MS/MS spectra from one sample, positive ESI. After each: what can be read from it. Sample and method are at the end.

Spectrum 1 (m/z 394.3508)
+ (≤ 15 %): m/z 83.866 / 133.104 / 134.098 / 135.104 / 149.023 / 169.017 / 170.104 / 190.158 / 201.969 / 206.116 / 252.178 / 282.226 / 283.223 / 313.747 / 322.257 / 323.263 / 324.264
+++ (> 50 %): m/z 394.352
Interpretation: [M+H]+ of C28H43N; best candidate, uncertain: DODPA, CC(C)(C)CC(C)(C)c1ccc(Nc2ccc(C(C)(C)CC(C)(C)C)cc2)cc1. Confidence 0.69. It comes off at 844 s.
Structure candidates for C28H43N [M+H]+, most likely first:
DODPA, CC(C)(C)CC(C)(C)c1ccc(Nc2ccc(C(C)(C)CC(C)(C)C)cc2)cc1: 0.69
CCCCCC(C)(C)c1ccc(Nc2ccc(C(C)(C)CCCCC)cc2)cc1: 0.12
CCC(C)(C)C(C)(C)c1ccc(Nc2ccc(C(C)(C)C(C)(C)CC)cc2)cc1: 0.04
something else: 0.15
Fragment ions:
134.098: C9H12N+
252.178: C18H22N+ loss of C10H22
322.257: C23H32N+ loss of C5H12
394.352: C28H44N+ precursor

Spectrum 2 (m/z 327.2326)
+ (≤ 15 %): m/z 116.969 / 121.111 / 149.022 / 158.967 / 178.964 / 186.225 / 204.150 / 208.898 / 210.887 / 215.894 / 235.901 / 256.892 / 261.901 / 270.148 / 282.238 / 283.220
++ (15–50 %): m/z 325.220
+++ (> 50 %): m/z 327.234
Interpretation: Ion formula probably C22H31O2+. This scan alone may not settle the call. It comes off at 845 s.

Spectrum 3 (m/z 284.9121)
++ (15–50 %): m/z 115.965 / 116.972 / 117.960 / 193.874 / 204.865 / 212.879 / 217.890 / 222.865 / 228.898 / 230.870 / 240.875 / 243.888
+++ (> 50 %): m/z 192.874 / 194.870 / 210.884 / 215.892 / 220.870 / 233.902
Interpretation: Reads as inorganic or metal-containing ion. Confidence 0.80. It comes off at 946 s.

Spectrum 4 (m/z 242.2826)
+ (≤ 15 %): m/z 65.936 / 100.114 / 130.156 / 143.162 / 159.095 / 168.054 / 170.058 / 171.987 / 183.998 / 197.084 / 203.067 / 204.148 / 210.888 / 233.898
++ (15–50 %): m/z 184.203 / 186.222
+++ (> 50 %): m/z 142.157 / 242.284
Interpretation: Ion formula probably C16H36N+. This scan alone may not settle the call. Much of the strong signal is not assigned to this ion. It comes off at 965 s.

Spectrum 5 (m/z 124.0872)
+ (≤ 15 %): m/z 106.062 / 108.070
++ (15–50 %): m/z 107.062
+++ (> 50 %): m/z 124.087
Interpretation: C6H10N3+; most likely C6H9N3 as [M+H]+. No structure assigned. Confidence 0.88. It comes off at 970 s.
Structure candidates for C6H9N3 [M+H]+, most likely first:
benzene-1,2,4-triamine, Nc1ccc(N)c(N)c1: 0.35
benzene-1,3,5-triamine, Nc1cc(N)cc(N)c1: 0.18
4-methyldiazepin-4-amine, CC1(N)C=CC=NN=C1: 0.06
something else: 0.41
Fragment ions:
107.062: C6H7N2+ loss of NH3
124.087: C6H10N3+ precursor

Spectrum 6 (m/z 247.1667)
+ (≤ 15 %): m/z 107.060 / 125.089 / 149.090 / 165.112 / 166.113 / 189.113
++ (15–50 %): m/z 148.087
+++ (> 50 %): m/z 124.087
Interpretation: Ion formula probably C12H19N6+. Confidence 0.74. It comes off at 972 s.
Fragment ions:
107.060: C6H7N2+ loss of C6H12N4
124.087: C6H10N3+ loss of C6H9N3
148.087: C8H10N3+ loss of C4H9N3
165.112: C8H13N4+ loss of C4H6N2
189.113: C10H13N4+ loss of C2H6N2

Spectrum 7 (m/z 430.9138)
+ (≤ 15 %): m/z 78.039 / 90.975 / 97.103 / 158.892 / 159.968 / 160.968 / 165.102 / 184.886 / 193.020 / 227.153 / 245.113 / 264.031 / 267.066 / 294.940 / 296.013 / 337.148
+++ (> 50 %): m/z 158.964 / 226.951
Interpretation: Reads as inorganic or metal-containing ion. This scan alone may not settle the call. Confidence 0.70. It comes off at 972 s.

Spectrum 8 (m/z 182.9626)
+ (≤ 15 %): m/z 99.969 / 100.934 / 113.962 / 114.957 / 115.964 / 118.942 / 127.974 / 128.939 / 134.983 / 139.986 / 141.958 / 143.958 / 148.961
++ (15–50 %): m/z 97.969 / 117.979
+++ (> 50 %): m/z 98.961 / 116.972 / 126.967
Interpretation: Reads as inorganic or metal-containing ion. Confidence 0.80. It comes off at 983 s.

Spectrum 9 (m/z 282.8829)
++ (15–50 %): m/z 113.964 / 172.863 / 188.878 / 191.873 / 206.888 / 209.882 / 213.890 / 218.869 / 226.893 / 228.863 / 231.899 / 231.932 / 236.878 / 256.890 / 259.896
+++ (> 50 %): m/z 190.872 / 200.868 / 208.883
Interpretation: Reads as inorganic or metal-containing ion. Confidence 0.80. It comes off at 989 s.

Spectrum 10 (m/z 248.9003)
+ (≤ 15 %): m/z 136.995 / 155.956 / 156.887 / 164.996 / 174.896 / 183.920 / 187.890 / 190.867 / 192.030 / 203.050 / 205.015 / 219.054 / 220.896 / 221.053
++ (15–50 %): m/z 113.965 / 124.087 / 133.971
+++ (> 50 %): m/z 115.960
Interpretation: Reads as inorganic or metal-containing ion. This scan alone may not settle the call. Confidence 0.78. It comes off at 995 s.

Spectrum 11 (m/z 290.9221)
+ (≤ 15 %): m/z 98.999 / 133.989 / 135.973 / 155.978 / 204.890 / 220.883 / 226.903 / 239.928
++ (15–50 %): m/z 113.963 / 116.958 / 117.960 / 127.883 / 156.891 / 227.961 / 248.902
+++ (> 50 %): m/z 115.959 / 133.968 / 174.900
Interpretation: Reads as inorganic or metal-containing ion. This scan alone may not settle the call. Confidence 0.77. It comes off at 998 s.

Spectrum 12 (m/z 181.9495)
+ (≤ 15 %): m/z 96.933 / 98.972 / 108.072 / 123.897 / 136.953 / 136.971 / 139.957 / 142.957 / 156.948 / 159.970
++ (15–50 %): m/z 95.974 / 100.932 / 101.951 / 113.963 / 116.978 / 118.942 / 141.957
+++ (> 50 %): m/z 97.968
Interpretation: Reads as inorganic or metal-containing ion. This scan alone may not settle the call. Confidence 0.72. It comes off at 1015 s.

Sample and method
Listed for the study as a whole: Homo sapiens, Rattus norvegicus
Instrument: maXis
Preparation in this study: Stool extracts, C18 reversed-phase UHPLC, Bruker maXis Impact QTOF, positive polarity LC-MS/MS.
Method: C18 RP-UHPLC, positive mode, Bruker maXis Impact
Material: stool
Title: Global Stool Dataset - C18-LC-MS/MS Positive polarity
